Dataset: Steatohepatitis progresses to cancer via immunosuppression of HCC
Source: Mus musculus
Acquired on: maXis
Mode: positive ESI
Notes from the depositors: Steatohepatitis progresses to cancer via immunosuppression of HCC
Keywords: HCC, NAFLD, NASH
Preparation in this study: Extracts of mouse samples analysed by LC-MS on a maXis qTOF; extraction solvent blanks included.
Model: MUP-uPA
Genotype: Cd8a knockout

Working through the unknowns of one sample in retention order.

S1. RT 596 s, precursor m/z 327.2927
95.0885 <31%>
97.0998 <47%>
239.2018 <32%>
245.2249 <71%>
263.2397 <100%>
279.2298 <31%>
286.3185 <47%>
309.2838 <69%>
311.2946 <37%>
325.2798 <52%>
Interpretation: Ion formula probably C20H39O3+.

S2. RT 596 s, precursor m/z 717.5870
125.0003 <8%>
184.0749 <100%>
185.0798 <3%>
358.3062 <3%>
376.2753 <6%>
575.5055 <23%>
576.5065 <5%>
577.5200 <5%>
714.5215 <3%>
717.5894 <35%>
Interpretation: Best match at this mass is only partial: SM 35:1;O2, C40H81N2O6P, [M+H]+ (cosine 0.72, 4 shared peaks). No confident formula.

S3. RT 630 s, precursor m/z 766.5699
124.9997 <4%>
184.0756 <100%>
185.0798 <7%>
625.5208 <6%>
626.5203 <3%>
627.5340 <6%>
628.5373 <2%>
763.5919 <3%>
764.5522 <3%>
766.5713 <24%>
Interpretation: The ion is C44H81NO7P+. Class: Glycerophospholipids. This scan alone may not settle the call.

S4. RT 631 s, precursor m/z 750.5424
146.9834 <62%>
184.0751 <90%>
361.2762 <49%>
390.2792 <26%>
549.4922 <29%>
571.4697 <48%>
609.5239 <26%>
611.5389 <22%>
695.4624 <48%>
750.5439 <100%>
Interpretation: Ion formula probably C43H77NO7P+. Class: Glycerophospholipids. This scan alone may not settle the call.
Assigned peaks: m/z 750.5439 precursor; m/z 549.4922 C35H65O4+; m/z 361.2762 C23H37O3+; m/z 146.9834 C4H4O4P+

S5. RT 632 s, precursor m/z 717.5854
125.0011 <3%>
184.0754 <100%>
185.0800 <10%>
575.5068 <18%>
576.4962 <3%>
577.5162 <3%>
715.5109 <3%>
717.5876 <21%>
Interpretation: Ion formula probably C40H82N2O6P+. This scan alone may not settle the call.

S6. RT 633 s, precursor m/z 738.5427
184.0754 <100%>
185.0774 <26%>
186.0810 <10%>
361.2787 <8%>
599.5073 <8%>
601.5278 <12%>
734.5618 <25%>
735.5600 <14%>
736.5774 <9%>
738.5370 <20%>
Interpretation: Ion formula probably C42H77NO7P+. Class: Glycerophospholipids.
Assigned peaks: m/z 601.5278 C39H69O4+ loss of C3H8NO3P; m/z 599.5073 C39H67O4+ loss of C3H10NO3P

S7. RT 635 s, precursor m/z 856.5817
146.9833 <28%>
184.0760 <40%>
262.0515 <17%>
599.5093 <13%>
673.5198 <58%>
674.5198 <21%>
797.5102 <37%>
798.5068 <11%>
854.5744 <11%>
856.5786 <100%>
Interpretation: A weak lead: PC 40:6, C48H84NO8P, [M+Na]+.
Assigned peaks: m/z 856.5786 precursor; m/z 798.5068 C44H74NNaO8P+ loss of C4H10; m/z 797.5102 C45H75NaO8P+ loss of C3H9N

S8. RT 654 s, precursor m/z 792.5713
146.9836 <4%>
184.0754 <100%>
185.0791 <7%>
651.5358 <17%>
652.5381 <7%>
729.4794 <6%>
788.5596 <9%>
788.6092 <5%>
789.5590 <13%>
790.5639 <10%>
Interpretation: Ion formula probably C42H83NO10P+.
Assigned peaks: m/z 651.5358 C36H76O7P+ loss of C6H7NO3; m/z 146.9836 C4H4O4P+

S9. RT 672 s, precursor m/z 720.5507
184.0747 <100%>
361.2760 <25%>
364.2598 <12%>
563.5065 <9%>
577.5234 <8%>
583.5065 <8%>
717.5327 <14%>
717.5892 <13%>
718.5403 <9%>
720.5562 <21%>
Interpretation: Likely the lipid PC 31:0 (C39H78NO8P, [M+H]+).
Assigned peaks: m/z 720.5562 precursor; m/z 577.5234 C37H69O4+ loss of C2H10NO4P; m/z 563.5065 C36H67O4+ loss of C3H12NO4P; m/z 364.2598 C18H39NO4P+; m/z 361.2760 C23H37O3+

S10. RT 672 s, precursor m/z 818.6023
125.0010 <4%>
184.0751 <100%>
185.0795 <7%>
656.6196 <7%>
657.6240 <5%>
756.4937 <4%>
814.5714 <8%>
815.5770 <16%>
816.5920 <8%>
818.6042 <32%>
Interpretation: Ion C48H85NO7P+, likely [M+H]+ of C48H84NO7P; structure open.
Assigned peaks: m/z 818.6042 precursor; m/z 657.6240 C44H81O3+ loss of C4H4NO4P; m/z 125.0010 C2H6O4P+

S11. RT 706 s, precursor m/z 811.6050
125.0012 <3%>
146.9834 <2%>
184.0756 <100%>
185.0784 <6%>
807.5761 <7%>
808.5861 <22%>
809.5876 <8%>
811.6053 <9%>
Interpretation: Likely the lipid PC 38:4 (C46H84NO8P, [M+H]+). What was isolated is the M+1 isotope of that ion.

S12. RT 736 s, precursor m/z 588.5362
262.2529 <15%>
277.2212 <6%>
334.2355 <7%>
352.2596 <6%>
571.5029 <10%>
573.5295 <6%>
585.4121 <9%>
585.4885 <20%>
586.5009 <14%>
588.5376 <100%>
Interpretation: Ion formula probably C36H71NNaO3+. Another ion of the same compound would help confirm this.

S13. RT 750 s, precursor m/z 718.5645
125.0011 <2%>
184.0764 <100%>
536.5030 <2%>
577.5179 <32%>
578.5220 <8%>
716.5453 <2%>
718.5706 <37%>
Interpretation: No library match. Formula candidates: C43H76NO7+ (82% of fragment height). If right, neutral C43H75NO7, [M+H]+. Under C43H76NO7+: peaks explained: 577.5179 C37H69O4+, 184.0764 C12H10NO+.

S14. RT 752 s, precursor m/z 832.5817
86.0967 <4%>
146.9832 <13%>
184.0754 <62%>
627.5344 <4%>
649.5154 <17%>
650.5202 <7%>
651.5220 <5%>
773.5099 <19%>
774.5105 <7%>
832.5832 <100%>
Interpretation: Ion formula probably C46H84NNaO8P+. Class: Glycerophospholipids.
Assigned peaks: m/z 832.5832 precursor; m/z 773.5099 C43H75NaO8P+ loss of C3H9N; m/z 86.0967 C5H12N+

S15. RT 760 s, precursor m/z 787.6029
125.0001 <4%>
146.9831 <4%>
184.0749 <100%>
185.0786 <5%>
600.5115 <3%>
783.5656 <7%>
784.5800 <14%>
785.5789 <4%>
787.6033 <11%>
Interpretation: Ion formula probably C44H85NO8P+. What was isolated is the M+1 isotope of that ion.
